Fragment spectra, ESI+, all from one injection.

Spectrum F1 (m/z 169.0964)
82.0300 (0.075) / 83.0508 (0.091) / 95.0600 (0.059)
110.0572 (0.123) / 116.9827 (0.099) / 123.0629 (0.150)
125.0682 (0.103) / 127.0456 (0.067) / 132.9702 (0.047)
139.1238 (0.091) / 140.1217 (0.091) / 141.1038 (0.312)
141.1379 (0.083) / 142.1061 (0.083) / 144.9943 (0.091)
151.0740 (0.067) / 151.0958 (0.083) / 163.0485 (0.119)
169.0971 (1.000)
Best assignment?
No confident match or formula. Retention 2.9 min.

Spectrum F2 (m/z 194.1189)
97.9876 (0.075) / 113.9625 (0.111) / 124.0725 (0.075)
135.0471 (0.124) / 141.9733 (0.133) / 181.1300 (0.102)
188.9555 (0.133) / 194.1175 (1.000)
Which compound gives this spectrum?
Tentative composition C11H16NO2+. This scan alone may not settle the call. Retention 2.9 min.

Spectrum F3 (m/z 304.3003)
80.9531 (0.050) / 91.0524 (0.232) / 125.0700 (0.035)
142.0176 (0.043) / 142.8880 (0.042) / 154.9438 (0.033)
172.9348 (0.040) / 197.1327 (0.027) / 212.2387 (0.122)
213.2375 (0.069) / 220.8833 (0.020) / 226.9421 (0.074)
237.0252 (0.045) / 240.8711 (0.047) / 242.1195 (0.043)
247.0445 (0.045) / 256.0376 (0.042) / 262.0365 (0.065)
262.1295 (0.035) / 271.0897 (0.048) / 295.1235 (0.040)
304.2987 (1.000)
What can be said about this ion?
The ion is C21H38N+. Retention 4.4 min.

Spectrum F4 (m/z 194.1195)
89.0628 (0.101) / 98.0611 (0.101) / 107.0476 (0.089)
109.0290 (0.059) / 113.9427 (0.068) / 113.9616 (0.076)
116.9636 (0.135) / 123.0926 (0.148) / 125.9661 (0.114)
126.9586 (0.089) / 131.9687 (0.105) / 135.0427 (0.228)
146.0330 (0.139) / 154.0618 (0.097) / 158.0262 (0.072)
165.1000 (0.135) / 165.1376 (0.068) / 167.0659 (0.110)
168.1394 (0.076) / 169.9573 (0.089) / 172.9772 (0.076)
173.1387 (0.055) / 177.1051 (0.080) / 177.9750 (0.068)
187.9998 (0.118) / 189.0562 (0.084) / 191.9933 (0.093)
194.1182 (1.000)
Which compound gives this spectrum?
Tentative composition C11H16NO2+. This scan alone may not settle the call. Retention 4.5 min.

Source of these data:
Acquired on: maXis 4G
Run type: blank
Study: AMG Bloom Attack
Tags: bacteria, cultures, bloom
